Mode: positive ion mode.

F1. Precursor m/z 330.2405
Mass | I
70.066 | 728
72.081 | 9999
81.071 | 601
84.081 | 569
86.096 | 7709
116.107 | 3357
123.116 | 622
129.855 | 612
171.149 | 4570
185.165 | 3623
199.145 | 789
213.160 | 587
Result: Small ions: 171.149 C9H19N2O+, 123.116 C9H15+, 116.107 C6H14NO+, 86.096 C5H12N+, 84.081 C5H10N+, 81.071 C6H9+, 72.081 C4H10N+, 70.066 C4H8N+. Commonly read as 86.096 (leucine or isoleucine immonium), though other structures fit. No confident formula. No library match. tR 2.5 min.

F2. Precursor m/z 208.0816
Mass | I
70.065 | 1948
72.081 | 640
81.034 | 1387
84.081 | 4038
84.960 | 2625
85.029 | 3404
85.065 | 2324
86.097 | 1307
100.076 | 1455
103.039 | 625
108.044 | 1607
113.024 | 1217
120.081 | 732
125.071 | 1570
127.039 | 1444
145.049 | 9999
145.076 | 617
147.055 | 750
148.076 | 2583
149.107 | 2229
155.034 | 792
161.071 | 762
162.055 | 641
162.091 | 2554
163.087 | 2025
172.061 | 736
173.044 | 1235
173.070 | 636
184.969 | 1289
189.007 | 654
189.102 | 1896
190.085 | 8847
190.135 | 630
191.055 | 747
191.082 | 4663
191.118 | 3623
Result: Best ion formula, uncertain: C7H14NO6+. tR 0.4 min.

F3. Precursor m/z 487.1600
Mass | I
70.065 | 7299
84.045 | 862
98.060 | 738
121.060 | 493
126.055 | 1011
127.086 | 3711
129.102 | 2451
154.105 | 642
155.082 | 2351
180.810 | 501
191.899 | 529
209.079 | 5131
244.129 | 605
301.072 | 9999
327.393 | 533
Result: Small ions: 155.082 C7H11N2O2+, 98.060 C5H8NO+, 84.045 C4H6NO+, 70.065 C4H8N+. Commonly read as 70.065 (proline immonium), though other structures fit. No confident formula. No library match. tR 2.3 min.

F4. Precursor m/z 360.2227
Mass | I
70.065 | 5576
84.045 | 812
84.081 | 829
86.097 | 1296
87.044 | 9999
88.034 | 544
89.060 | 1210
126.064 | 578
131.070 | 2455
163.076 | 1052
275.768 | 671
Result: Small ions: 131.070 C6H11O3+, 89.060 C4H9O2+, 87.044 C4H7O2+, 86.097 C5H12N+, 84.081 C5H10N+, 84.045 C4H6NO+, 70.065 C4H8N+. Commonly read as 70.065 (proline immonium), though other structures fit. No confident formula. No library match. tR 2.1 min.

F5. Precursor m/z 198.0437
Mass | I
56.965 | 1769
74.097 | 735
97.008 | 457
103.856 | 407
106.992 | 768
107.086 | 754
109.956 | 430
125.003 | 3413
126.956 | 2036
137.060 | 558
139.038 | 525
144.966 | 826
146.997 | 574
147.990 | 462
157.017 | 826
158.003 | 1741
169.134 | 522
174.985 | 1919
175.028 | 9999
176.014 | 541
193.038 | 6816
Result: Probably not a sample metabolite as such: calcium adduct ion, CaC7H12NO3+. Confidence 0.67. tR 2.7 min.

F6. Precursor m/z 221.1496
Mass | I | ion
60.045 | 2342 | C2H6NO+
69.034 | 1061 | C4H5O+
70.065 | 1055 | C4H8N+
72.081 | 2541 | C4H10N+
74.060 | 2553 | C3H8NO+
83.049 | 1088 | C5H7O+
84.045 | 3205 | C4H6NO+
84.081 | 2417 | C5H10N+
86.060 | 1057 | C4H8NO+
87.044 | 2109 | C4H7O2+
98.060 | 2676 | C5H8NO+
100.024 | 2866 | 
100.075 | 1165 | C5H10NO+
101.060 | 3733 | C5H9O2+
102.055 | 2060 | C4H8NO2+
104.070 | 3169 | C4H10NO2+
104.107 | 4650 | C5H14NO+
112.076 | 2824 | C6H10NO+
117.054 | 2483 | C5H9O3+
118.086 | 3005 | C5H12NO2+
126.055 | 6908 | C6H8NO2+
130.086 | 3462 | C6H12NO2+
138.055 | 8803 | 
142.086 | 2090 | C7H12NO2+
144.066 | 3601 | C6H10NO3+
156.974 | 4250 | 
160.097 | 2176 | C7H14NO3+
168.065 | 2571 | 
174.985 | 3186 | 
179.993 | 9252 | 
184.097 | 1695 | 
186.076 | 4736 | 
198.004 | 9999 | 
204.086 | 4646 | 
216.012 | 2939 | 
216.995 | 1814 | 
Result: The ion is C9H21N2O4+. This scan alone may not settle the call. Confidence 0.97. tR 0.3 min.

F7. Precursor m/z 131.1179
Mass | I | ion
56.050 | 107 | 
58.066 | 112 | 
60.045 | 290 | 
68.050 | 449 | C4H6N+
69.070 | 550 | C5H9+
70.065 | 3059 | C4H8N+
71.069 | 318 | 
72.045 | 1180 | C3H6NO+
72.081 | 4455 | C4H10N+
74.024 | 118 | 
74.060 | 218 | 
83.060 | 117 | 
84.044 | 420 | 
84.081 | 2237 | C5H10N+
85.084 | 282 | 
86.060 | 821 | C4H8NO+
86.096 | 9999 | C5H12N+
87.055 | 261 | 
90.055 | 7885 | 
95.060 | 257 | 
96.044 | 254 | 
113.071 | 332 | 
114.055 | 520 | 
114.066 | 200 | 
114.091 | 9062 | C6H12NO+
114.127 | 182 | 
115.050 | 112 | 
115.095 | 273 | 
131.118 | 1185 | C6H15N2O+ (precursor)
Result: Best ion formula, uncertain: C6H15N2O+. This ion alone may not settle the call. Confidence 0.87. tR 0.3 min.

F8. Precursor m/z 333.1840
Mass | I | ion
60.029 | 266 | 
69.070 | 767 | C5H9+
76.022 | 4011 | C2H6NS+
81.070 | 3774 | C6H9+
95.086 | 1897 | C7H11+
116.016 | 1799 | C4H6NOS+
137.132 | 339 | 
144.011 | 1909 | C5H6NO2S+
149.060 | 428 | C9H9O2+
162.022 | 6825 | C5H8NO3S+
179.049 | 9999 | 
180.051 | 335 | 
276.766 | 310 | 
280.092 | 306 | 
Result: Best ion formula, uncertain: C15H29N2O4S+. Confidence 0.66. tR 3.2 min.

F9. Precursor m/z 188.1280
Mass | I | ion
55.055 | 1183 | C4H7+
55.935 | 527 | 
56.935 | 370 | 
56.965 | 424 | 
71.086 | 1838 | C5H11+
72.081 | 676 | C4H10N+
74.024 | 9999 | C2H4NO2+
84.080 | 274 | 
88.022 | 1393 | 
88.075 | 489 | C4H10NO+
90.948 | 409 | 
97.101 | 1996 | C7H13+
99.080 | 3308 | C6H11O+
107.041 | 330 | 
113.963 | 374 | 
115.112 | 3628 | C7H15O+
123.081 | 355 | 
128.951 | 317 | 
142.123 | 3174 | C8H16NO+
164.942 | 372 | 
165.982 | 695 | 
188.129 | 385 | C9H18NO3+ (precursor)
Result: [M+H]+ of C9H17NO3; best candidate, uncertain: 2-amino-4-oxononanoic acid, CCCCCC(=O)CC(N)C(=O)O. Likely class: Carboxylic acids and derivatives. Confidence 0.68. tR 1.4 min.
Possible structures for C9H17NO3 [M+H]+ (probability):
2-amino-4-oxononanoic acid, CCCCCC(=O)CC(N)C(=O)O: 68%
not listed: 32%

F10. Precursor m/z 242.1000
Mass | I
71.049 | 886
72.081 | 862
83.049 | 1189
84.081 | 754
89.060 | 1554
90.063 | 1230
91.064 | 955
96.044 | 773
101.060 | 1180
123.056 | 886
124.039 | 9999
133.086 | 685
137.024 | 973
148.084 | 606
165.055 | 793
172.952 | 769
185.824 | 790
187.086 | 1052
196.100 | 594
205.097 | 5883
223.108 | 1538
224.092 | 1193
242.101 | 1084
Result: Small ions: 123.056 C6H7N2O+, 101.060 C5H9O2+, 89.060 C4H9O2+, 84.081 C5H10N+, 83.049 C5H7O+, 72.081 C4H10N+, 71.049 C4H7O+. Commonly read as 89.060 (polyethylene glycol unit), though other structures fit. No confident formula. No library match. tR 0.8 min.

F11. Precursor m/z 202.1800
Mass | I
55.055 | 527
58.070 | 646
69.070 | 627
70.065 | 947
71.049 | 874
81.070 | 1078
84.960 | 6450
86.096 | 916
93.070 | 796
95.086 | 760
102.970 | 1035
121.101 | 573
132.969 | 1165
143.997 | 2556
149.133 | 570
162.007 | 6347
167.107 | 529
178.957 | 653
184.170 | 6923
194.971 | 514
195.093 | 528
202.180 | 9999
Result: The ion is C11H24NO2+. tR 2.3 min.

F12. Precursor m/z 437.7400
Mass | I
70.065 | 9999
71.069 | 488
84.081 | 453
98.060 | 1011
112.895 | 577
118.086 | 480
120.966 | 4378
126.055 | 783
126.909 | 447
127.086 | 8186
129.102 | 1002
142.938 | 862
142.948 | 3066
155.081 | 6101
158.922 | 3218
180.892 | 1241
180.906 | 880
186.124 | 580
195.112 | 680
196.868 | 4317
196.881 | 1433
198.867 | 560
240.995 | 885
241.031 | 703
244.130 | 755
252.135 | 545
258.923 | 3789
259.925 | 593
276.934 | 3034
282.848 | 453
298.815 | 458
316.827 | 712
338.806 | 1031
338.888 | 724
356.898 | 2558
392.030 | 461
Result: Small ions: 155.081 C7H11N2O2+, 129.102 C6H13N2O+, 127.086 C6H11N2O+, 126.055 C6H8NO2+, 98.060 C5H8NO+, 70.065 C4H8N+. Commonly read as 70.065 (proline immonium), though other structures fit. No confident formula. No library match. tR 0.3 min.

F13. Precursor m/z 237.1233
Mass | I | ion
55.935 | 254 | 
70.065 | 383 | 
72.081 | 1722 | C4H10N+
80.050 | 242 | 
81.034 | 270 | 
84.081 | 360 | 
86.096 | 732 | C5H12N+
87.044 | 309 | 
89.023 | 207 | 
108.044 | 884 | C6H6NO+
120.081 | 9999 | C8H10N+
125.071 | 208 | 
129.102 | 722 | C6H13N2O+
130.086 | 365 | 
146.096 | 1161 | C10H12N+
147.112 | 245 | 
154.942 | 344 | 
172.941 | 739 | 
172.955 | 1359 | 
174.092 | 1209 | C11H12NO+
183.912 | 229 | 
190.952 | 1557 | 
195.959 | 994 | 
201.102 | 211 | 
202.086 | 324 | 
203.938 | 253 | 
208.095 | 1044 | 
213.008 | 214 | 
213.923 | 1389 | 
213.940 | 239 | 
213.970 | 936 | 
219.077 | 695 | 
219.114 | 868 | C12H15N2O2+
219.148 | 222 | 
220.097 | 1169 | C12H14NO3+
237.123 | 2907 | C12H17N2O3+ (precursor)
Result: C12H17N2O3+; most likely C12H16N2O3 as [M+H]+. No structure assigned. Confidence 0.81. tR 0.6 min.

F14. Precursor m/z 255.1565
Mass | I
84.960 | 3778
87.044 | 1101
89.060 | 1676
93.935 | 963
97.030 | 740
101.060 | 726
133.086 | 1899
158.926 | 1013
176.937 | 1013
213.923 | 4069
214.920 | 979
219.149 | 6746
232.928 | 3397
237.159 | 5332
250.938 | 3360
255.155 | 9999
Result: Small ions: 133.086 C6H13O3+, 101.060 C5H9O2+, 89.060 C4H9O2+, 87.044 C4H7O2+. Commonly read as 133.086 (polyethylene glycol unit), 89.060 (polyethylene glycol unit), though other structures fit. No confident formula. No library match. tR 2.1 min.

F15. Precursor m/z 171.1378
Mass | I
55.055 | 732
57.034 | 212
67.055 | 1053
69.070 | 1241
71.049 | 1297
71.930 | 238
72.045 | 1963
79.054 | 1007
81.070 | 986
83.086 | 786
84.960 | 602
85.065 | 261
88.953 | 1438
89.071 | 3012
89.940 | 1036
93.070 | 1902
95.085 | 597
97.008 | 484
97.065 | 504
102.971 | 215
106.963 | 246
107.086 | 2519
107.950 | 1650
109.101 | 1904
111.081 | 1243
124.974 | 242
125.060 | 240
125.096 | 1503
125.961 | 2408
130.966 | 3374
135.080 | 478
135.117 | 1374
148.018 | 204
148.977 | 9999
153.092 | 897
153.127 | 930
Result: The ion is C10H19O2+. Much of the strong signal is not assigned to this ion. tR 2.0 min.

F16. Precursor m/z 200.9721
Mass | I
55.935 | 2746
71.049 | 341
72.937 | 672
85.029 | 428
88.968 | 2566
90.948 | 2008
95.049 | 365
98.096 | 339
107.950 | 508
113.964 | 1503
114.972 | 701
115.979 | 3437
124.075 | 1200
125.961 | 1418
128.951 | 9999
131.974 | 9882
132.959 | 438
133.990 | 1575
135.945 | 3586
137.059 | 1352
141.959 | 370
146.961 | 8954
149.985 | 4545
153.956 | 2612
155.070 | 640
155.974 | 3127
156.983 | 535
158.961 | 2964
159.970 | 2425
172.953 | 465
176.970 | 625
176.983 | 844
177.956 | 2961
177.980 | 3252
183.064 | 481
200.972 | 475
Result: Probably not a sample metabolite as such: iron adduct ion, FeC5H7NO4+. Confidence 0.97. tR 0.8 min.

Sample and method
Species: Homo sapiens
Mass spectrometer: Q Exactive
Material: saliva
Extract: 80% methanol
Time: waking
Title: SEED - Saliva Dataset
